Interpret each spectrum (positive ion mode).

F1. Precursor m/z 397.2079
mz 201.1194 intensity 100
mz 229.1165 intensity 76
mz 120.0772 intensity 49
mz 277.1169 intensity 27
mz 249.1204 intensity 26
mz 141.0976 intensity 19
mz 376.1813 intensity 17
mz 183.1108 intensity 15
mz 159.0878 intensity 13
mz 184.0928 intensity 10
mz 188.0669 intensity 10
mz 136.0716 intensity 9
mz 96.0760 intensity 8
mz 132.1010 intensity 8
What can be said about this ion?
Tentative composition C18H29N4O6+. A better scan would help confirm this. Retention time: 4.0 min.
Peaks:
- m/z 277.1169 C14H17N2O4+
- m/z 229.1165 C10H17N2O4+
- m/z 188.0669 C6H10N3O4+
- m/z 184.0928 C4H14N3O5+
- m/z 183.1108 C9H15N2O2+
- m/z 159.0878 C5H11N4O2+
- m/z 136.0716 C3H10N3O3+
- m/z 132.1010 C6H14NO2+
- m/z 120.0772 C3H10N3O2+

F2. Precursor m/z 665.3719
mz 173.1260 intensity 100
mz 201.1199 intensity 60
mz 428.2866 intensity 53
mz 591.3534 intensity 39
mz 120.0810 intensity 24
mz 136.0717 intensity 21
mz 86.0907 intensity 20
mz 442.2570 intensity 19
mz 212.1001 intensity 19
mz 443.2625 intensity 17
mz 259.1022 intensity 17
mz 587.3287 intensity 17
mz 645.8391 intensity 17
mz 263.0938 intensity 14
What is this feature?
Losses from the precursor: C6H6 to 587.3287. Low-mass fragments fit 120.0810 C8H10N+. Often a marker: 120.0810 (phenylalanine immonium); isomers are possible. Formula: undetermined. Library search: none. Retention time: 4.5 min.

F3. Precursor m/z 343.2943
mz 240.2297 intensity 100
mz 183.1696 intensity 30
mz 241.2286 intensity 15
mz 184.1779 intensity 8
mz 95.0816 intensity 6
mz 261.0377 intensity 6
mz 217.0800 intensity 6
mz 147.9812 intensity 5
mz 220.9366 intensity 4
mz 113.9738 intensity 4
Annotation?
Tentative composition C19H39N2O3+. Class: Carboxylic acids and derivatives. A better scan would help confirm this. Retention time: 5.4 min.
Peaks:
- m/z 241.2286 C14H29N2O+
- m/z 240.2297 C15H30NO+

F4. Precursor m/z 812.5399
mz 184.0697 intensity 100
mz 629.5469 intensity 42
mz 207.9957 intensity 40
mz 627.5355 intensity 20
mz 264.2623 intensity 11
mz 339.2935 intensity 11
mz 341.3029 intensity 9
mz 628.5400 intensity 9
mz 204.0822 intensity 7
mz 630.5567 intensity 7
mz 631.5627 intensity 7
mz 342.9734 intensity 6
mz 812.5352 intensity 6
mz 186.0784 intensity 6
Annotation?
Ion formula C44H79NO10P+; adduct and structure open. Class: Glycerophospholipids. Retention time: 6.3 min.
Peaks:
- m/z 812.5352 C44H79NO10P+ precursor
- m/z 631.5627 C41H75O4+
- m/z 629.5469 C41H73O4+
- m/z 627.5355 C41H71O4+
- m/z 341.3029 C21H41O3+
- m/z 204.0822 C15H10N+

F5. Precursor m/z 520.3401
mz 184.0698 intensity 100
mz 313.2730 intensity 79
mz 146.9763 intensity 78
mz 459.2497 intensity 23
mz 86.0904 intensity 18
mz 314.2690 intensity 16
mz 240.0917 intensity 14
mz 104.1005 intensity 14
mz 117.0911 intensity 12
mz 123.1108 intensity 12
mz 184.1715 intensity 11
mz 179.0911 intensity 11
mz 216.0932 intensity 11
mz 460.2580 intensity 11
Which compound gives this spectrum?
Tentative composition C26H51NO7P+. Retention time: 6.6 min.

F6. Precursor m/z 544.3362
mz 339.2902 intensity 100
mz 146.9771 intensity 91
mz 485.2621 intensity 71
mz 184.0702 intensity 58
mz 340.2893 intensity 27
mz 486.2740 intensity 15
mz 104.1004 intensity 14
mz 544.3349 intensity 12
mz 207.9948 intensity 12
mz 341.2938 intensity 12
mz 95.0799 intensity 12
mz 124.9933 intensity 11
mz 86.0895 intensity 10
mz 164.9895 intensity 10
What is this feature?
Tentative composition C28H51NO7P+. Class: Glycerophospholipids. Retention time: 6.7 min.
Peaks:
- m/z 544.3349 C28H51NO7P+ precursor
- m/z 485.2621 C25H42O7P+ (C3H9N lost)
- m/z 339.2902 C21H39O3+

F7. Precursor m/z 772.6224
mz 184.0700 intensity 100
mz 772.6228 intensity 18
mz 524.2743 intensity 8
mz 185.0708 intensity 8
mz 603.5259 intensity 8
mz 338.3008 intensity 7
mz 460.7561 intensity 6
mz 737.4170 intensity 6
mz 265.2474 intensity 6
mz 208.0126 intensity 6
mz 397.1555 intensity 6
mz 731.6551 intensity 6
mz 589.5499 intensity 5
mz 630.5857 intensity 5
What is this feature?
Tentative composition C44H87NO7P+. Retention time: 6.8 min.

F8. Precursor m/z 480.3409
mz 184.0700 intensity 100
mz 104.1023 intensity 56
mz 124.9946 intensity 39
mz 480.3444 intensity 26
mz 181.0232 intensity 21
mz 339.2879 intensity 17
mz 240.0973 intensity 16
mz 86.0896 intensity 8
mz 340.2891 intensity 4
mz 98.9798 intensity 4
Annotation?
Ion formula C24H51NO6P+; adduct and structure open. A better scan would help confirm this. Some main peaks are unassigned, so the spectrum may be mixed. Retention time: 6.9 min.

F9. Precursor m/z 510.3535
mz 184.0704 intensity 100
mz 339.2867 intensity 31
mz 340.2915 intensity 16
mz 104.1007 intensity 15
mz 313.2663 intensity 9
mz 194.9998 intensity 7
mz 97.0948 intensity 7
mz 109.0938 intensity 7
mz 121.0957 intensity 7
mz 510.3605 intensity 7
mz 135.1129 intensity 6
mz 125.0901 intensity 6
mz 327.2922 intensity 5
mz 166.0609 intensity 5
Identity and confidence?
Tentative composition C25H53NO7P+. Retention time: 6.9 min.

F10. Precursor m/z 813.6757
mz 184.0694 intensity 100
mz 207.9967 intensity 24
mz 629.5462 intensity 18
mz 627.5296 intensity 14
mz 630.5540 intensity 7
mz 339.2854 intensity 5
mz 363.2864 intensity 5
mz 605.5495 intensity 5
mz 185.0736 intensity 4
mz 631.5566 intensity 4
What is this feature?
Tentative composition C47H94N2O6P+. A better scan would help confirm this. Retention time: 6.9 min.

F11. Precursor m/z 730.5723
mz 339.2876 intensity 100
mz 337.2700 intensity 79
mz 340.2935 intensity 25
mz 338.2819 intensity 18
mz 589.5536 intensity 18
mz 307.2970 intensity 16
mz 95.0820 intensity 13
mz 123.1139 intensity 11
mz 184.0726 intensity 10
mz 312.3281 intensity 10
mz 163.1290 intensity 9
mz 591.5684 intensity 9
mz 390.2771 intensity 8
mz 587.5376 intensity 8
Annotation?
Tentative composition C41H81NO7P+. Class: Glycerophospholipids. Retention time: 7.0 min.
Peaks:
- m/z 591.5684 C39H75O3+
- m/z 589.5536 C39H73O3+
- m/z 587.5376 C39H71O3+
- m/z 339.2876 C21H39O3+
- m/z 337.2700 C21H37O3+
- m/z 312.3281 C20H42NO+
- m/z 307.2970 C21H39O+

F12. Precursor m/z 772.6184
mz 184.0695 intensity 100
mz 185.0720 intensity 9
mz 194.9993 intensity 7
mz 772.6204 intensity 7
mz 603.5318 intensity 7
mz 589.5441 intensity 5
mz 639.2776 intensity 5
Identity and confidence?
Ion formula C44H87NO7P+; adduct and structure open. Retention time: 7.2 min.

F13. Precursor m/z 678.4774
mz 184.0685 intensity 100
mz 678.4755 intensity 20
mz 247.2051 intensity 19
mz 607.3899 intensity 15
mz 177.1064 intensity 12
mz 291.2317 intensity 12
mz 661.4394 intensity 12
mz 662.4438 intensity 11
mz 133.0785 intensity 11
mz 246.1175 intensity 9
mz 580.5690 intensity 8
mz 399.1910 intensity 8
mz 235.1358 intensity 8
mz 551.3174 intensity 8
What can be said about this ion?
Tentative composition C35H68NO11+. A better scan would help confirm this. Some main peaks are unassigned, so the spectrum may be mixed. Retention time: 7.3 min.

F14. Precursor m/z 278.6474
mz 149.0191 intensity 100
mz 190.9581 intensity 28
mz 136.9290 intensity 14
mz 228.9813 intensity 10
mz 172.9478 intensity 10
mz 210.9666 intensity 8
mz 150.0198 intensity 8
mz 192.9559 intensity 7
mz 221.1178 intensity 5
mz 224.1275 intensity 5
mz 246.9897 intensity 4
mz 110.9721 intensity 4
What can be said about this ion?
Reads as inorganic or metal-containing ion. Retention time: 7.3 min.

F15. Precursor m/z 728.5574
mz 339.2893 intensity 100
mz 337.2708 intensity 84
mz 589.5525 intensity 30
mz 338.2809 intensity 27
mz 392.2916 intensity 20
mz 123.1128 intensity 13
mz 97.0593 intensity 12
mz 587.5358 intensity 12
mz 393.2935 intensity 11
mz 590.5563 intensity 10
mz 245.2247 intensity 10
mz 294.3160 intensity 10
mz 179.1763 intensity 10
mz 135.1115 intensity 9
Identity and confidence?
Tentatively the lipid PE O-36:3 (C41H78NO7P, [M+H]+). Retention time: 7.6 min.
Peaks:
- m/z 589.5525 C39H73O3+
- m/z 587.5358 C39H71O3+
- m/z 339.2893 C21H39O3+
- m/z 337.2708 C21H37O3+
- m/z 294.3160 C20H40N+
- m/z 245.2247 C18H29+

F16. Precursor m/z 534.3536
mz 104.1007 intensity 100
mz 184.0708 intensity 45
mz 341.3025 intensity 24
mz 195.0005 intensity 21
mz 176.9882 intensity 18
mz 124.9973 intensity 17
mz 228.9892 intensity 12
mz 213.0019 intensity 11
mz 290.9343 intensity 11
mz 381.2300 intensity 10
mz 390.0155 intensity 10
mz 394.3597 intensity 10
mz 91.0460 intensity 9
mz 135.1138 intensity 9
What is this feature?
Tentative composition C27H53NO7P+. Retention time: 7.6 min.

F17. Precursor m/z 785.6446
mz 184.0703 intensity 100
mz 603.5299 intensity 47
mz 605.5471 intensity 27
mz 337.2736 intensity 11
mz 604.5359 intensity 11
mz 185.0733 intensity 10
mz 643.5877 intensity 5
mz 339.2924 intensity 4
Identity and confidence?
Ion formula C45H90N2O6P+; adduct and structure open. A better scan would help confirm this. Retention time: 7.9 min.

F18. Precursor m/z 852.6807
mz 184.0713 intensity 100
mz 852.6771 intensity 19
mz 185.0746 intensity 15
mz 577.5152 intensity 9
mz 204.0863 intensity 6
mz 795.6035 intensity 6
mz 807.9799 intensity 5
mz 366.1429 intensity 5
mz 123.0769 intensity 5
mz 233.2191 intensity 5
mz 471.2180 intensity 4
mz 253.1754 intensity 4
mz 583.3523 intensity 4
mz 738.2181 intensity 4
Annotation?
Probably PC O-42:4, C50H94NO7P, as [M+H]+. Retention time: 7.9 min.
Peaks:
- m/z 852.6771 C50H95NO7P+ precursor
- m/z 577.5152 C37H69O4+

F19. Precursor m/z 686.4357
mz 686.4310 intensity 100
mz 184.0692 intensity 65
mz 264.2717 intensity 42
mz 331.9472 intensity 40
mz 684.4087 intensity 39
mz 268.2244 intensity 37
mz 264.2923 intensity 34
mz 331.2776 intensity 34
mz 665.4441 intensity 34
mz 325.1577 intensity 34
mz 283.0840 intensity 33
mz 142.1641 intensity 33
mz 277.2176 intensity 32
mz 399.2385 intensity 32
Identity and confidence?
Tentative composition C36H65NO9P+. A better scan would help confirm this. Retention time: 7.9 min.

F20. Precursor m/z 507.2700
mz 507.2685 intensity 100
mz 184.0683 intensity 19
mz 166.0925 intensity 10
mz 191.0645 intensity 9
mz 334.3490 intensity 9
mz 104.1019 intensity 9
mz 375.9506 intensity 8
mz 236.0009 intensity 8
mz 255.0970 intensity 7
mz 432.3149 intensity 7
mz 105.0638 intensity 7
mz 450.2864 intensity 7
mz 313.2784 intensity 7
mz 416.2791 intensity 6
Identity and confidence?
Ion formula C22H45NaO9P+; adduct and structure open. A better scan would help confirm this. Retention time: 8.0 min.

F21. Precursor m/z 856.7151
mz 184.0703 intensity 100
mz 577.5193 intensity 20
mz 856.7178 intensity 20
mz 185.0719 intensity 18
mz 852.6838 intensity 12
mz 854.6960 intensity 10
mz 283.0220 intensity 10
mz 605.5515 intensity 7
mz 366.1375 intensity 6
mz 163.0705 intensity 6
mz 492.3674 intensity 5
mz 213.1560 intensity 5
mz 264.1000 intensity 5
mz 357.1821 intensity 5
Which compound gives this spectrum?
Tentative composition C50H99NO7P+. Retention time: 8.1 min.

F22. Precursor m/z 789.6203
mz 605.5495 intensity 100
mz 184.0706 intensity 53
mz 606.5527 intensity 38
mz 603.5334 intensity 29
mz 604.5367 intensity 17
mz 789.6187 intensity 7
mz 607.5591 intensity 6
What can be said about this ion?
Probably PC 36:1, C44H86NO8P, as [M+H]+. The selected precursor is its M+1 isotope peak. Retention time: 8.1 min.

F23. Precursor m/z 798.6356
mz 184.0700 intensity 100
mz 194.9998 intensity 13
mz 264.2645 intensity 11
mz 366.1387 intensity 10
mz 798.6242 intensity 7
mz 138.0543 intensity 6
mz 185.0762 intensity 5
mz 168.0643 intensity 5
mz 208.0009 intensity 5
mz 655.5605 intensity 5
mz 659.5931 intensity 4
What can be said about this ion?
Ion formula C46H89NO7P+; adduct and structure open. Retention time: 8.1 min.

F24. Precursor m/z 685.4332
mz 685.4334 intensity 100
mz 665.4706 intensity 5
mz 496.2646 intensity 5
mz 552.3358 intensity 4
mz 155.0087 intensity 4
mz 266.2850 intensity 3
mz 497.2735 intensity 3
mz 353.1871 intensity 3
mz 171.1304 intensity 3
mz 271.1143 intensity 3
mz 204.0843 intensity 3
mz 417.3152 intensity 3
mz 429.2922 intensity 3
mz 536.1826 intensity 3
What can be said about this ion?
Tentative composition C42H63NaO4P+. Another ion of the same compound would help confirm this. Retention time: 8.1 min.

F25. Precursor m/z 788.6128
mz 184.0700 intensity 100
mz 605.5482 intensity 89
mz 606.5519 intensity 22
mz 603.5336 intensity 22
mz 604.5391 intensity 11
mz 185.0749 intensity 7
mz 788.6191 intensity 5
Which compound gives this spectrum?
Ion formula C44H87NO8P+; adduct and structure open. Retention time: 8.1 min.

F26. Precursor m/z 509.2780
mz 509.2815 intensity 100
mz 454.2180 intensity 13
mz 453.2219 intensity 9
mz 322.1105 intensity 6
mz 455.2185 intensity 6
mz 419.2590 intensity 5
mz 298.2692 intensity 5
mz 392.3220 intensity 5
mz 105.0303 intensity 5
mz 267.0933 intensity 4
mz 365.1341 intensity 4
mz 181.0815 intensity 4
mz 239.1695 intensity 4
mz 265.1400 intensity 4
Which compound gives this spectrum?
Tentative composition C29H43NaO4P+. Another ion of the same compound would help confirm this. Retention time: 8.4 min.

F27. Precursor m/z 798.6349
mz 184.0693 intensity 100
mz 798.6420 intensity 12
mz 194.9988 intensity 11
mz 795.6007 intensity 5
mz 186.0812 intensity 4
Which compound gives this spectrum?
Ion formula C46H89NO7P+; adduct and structure open. Retention time: 8.6 min.

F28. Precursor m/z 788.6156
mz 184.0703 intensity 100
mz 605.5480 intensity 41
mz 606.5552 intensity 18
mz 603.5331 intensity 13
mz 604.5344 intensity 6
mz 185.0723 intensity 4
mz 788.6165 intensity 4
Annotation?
Ion formula C44H87NO8P+; adduct and structure open. Retention time: 8.7 min.

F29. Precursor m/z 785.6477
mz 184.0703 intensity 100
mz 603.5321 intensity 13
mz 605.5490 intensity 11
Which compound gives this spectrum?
Ion formula C45H90N2O6P+; adduct and structure open. Retention time: 8.7 min.

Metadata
Organism or sample type: Homo sapiens
MS platform: maXis
Material: sputum
Method: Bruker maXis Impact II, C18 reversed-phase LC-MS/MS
Extract: ethyl acetate and methanol
Clinical group: cystic fibrosis
Title: Longitudinal CF Sputum Samples
Keywords: Cystic Fibrosis
